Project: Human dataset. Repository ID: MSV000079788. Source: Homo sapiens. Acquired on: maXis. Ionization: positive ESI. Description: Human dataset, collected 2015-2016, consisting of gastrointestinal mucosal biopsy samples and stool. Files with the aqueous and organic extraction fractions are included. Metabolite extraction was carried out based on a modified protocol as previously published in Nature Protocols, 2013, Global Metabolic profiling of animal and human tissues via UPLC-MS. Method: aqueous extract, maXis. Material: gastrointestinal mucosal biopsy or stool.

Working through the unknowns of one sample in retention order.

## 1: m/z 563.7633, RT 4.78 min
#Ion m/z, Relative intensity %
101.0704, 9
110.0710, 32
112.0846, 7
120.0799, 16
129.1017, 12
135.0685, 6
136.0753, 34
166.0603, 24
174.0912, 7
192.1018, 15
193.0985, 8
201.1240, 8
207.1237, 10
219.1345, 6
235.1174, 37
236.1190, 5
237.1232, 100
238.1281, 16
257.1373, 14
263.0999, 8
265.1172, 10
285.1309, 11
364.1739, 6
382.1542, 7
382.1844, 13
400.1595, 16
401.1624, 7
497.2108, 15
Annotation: Fragments with one fitting formula: 136.0753 C8H10NO+, 101.0704 C4H9N2O+. Commonly read as 136.0753 (tyrosine immonium), though other structures fit.

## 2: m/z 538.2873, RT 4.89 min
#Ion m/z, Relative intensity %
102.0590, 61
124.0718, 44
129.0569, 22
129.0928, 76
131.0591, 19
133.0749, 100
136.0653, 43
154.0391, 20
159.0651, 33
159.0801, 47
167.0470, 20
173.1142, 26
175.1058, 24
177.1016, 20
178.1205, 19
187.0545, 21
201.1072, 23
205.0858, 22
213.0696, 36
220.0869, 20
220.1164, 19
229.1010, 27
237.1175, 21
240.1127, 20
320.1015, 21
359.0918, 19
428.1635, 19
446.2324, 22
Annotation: Fragments with one fitting formula: 133.0749 C8H9N2+, 131.0591 C8H7N2+.

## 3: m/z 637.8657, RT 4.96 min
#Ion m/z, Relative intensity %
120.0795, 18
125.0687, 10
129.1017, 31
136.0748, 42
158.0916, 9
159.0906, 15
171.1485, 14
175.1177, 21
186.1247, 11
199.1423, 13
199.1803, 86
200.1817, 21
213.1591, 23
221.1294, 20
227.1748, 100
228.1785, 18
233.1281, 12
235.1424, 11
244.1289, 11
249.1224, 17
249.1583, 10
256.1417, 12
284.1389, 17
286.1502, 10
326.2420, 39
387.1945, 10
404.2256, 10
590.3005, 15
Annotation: Fragments with one fitting formula: 171.1485 C9H19N2O+, 159.0906 C10H11N2+, 158.0916 C6H12N3O2+. Commonly read as 159.0906 (tryptophan immonium), though other structures fit.

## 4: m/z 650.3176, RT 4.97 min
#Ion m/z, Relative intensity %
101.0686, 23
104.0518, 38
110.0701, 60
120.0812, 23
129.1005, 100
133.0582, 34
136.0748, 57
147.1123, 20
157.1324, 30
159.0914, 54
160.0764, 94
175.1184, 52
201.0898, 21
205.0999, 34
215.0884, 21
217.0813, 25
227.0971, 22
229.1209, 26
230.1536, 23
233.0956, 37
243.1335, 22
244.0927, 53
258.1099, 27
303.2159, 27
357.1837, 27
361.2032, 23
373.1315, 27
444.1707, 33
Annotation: Fragments with one fitting formula: 159.0914 C10H11N2+, 147.1123 C6H15N2O2+, 110.0701 C5H8N3+. Commonly read as 159.0914 (tryptophan immonium), 110.0701 (histidine immonium), though other structures fit.

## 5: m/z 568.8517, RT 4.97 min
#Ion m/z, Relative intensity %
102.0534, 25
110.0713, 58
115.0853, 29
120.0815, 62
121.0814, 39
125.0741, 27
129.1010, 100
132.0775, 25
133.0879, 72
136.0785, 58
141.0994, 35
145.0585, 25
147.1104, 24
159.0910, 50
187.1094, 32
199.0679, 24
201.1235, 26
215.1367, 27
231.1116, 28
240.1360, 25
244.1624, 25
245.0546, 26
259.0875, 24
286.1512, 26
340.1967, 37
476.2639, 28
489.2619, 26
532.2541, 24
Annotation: Fragments with one fitting formula: 159.0910 C10H11N2+, 115.0853 C5H11N2O+. Commonly read as 159.0910 (tryptophan immonium), though other structures fit.

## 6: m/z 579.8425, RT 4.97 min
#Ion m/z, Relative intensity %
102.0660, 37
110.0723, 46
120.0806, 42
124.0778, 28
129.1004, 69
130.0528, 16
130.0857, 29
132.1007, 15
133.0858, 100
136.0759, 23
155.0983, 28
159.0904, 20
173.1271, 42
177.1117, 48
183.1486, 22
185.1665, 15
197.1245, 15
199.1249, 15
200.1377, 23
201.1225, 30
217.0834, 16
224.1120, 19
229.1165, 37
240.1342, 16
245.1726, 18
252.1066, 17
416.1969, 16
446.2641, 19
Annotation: Fragments with one fitting formula: 159.0904 C10H11N2+, 133.0858 C6H13O3+, 130.0857 C6H12NO2+. Commonly read as 159.0904 (tryptophan immonium), 133.0858 (polyethylene glycol unit), though other structures fit.

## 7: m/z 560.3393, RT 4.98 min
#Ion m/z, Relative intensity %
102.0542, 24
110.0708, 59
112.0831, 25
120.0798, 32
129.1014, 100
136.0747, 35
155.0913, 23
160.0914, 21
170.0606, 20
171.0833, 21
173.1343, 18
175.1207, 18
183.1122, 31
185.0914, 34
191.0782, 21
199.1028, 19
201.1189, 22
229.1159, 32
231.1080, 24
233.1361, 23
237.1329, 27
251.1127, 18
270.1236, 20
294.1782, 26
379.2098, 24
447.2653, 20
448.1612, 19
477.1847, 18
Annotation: Fragments with one fitting formula: 155.0913 C6H11N4O+, 110.0708 C5H8N3+, 102.0542 C4H8NO2+. Commonly read as 110.0708 (histidine immonium), though other structures fit.

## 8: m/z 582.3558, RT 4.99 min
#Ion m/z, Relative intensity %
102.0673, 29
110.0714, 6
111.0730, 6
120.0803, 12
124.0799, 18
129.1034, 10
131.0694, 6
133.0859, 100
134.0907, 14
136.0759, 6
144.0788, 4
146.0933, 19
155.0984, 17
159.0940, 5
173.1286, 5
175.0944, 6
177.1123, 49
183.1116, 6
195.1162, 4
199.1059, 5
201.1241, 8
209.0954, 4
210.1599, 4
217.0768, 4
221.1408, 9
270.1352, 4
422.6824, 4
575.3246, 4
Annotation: Fragments with one fitting formula: 133.0859 C6H13O3+. Commonly read as 133.0859 (polyethylene glycol unit), though other structures fit.

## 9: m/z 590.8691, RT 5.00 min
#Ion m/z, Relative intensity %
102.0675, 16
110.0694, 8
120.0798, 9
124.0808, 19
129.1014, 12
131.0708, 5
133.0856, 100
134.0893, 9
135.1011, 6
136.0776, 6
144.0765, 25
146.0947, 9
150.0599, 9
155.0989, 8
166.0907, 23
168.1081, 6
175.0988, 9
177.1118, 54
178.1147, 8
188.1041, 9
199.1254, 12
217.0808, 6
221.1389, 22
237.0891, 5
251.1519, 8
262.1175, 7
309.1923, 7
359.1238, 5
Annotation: Fragments with one fitting formula: 135.1011 C6H15O3+, 133.0856 C6H13O3+. Commonly read as 133.0856 (polyethylene glycol unit), though other structures fit.

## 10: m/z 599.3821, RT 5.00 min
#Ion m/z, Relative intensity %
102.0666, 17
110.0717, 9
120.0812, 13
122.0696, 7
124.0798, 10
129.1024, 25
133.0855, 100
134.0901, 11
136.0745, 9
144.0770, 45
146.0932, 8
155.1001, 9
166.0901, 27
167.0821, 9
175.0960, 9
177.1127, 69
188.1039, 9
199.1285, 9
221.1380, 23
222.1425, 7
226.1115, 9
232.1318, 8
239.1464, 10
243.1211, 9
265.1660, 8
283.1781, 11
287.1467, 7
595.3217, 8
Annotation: Fragments with one fitting formula: 133.0855 C6H13O3+. Commonly read as 133.0855 (polyethylene glycol unit), though other structures fit.

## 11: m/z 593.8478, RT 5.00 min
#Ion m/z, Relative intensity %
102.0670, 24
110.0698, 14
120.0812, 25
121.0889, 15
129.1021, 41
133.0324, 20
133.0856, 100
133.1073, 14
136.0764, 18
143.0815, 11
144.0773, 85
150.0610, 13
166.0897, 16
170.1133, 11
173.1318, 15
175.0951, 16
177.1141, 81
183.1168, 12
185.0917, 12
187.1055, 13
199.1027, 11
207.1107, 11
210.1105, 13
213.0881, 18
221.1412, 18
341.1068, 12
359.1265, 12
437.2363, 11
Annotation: Fragments with one fitting formula: 173.1318 C13H17+, 133.0856 C6H13O3+. Commonly read as 133.0856 (polyethylene glycol unit), though other structures fit.

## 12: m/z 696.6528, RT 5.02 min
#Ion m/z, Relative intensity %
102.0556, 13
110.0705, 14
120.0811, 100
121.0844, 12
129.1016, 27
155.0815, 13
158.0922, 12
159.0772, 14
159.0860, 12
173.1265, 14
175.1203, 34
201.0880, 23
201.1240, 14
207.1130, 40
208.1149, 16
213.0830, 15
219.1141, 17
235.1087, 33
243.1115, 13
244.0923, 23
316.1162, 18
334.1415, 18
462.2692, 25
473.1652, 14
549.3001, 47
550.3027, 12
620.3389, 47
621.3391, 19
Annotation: Fragments with one fitting formula: 110.0705 C5H8N3+.

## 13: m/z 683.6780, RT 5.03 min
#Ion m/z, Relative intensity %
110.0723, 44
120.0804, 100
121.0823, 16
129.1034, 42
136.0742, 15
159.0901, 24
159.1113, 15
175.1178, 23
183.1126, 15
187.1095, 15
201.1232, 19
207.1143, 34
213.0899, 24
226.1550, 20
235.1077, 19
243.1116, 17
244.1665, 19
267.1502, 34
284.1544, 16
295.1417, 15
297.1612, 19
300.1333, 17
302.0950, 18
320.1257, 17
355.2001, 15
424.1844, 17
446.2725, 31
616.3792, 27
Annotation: Fragments with one fitting formula: 159.0901 C10H11N2+. Commonly read as 159.0901 (tryptophan immonium), though other structures fit.

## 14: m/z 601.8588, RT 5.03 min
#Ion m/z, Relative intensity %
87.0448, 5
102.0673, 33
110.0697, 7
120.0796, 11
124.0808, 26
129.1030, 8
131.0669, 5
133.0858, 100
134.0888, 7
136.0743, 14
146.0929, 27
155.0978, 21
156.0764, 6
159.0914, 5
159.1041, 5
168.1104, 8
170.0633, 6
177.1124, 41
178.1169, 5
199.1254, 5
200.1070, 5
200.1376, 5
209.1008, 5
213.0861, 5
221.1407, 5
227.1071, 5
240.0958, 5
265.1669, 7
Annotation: Fragments with one fitting formula: 159.0914 C10H11N2+, 133.0858 C6H13O3+. Commonly read as 133.0858 (polyethylene glycol unit), though other structures fit.

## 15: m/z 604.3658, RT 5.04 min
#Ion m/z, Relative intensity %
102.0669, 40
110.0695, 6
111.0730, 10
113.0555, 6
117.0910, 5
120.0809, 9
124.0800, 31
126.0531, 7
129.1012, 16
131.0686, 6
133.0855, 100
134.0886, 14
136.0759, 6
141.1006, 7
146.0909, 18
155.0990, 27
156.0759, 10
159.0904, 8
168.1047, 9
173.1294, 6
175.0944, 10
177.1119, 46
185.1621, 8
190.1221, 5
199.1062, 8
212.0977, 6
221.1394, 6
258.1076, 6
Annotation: Fragments with one fitting formula: 159.0904 C10H11N2+, 156.0759 C6H10N3O2+, 146.0909 C5H12N3O2+, 133.0855 C6H13O3+, 117.0910 C6H13O2+. Commonly read as 133.0855 (polyethylene glycol unit), though other structures fit.

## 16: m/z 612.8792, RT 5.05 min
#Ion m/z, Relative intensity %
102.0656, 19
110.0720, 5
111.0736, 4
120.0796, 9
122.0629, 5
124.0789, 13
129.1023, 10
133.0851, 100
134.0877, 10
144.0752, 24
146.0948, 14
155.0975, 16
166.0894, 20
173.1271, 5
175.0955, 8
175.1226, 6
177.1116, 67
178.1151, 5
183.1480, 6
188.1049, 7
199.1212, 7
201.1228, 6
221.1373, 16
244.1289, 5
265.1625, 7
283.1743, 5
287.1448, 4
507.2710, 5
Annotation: Fragments with one fitting formula: 144.0752 C5H10N3O2+, 102.0656 C3H8N3O+.

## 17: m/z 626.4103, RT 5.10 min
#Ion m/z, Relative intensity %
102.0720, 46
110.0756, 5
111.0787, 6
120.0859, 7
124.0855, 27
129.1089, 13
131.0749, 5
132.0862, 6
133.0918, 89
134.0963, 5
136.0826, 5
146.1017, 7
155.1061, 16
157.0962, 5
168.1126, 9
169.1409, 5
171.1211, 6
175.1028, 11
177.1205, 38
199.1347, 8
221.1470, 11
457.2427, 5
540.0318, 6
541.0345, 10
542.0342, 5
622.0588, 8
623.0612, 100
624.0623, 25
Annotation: Fragments with one fitting formula: 155.1061 C9H15O2+, 124.0855 C6H10N3+.

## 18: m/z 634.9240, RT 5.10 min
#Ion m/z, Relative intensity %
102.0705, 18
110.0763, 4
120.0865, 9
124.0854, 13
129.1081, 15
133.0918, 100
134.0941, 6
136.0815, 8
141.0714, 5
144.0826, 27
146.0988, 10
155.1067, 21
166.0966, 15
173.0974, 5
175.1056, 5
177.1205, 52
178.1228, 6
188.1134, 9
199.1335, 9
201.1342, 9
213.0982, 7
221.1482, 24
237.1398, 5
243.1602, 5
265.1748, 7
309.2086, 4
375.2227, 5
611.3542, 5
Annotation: Fragments with one fitting formula: 166.0966 C8H12N3O+, 155.1067 C9H15O2+.

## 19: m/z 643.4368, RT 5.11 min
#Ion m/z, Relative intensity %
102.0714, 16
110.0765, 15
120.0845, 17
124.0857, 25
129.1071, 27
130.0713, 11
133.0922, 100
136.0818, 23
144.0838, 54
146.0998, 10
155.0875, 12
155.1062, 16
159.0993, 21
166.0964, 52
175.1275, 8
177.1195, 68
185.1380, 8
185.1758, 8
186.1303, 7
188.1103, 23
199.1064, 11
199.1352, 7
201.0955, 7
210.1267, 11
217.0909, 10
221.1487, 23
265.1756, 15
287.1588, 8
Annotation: Fragments with one fitting formula: 166.0964 C8H12N3O+, 155.1062 C9H15O2+, 124.0857 C6H10N3+.
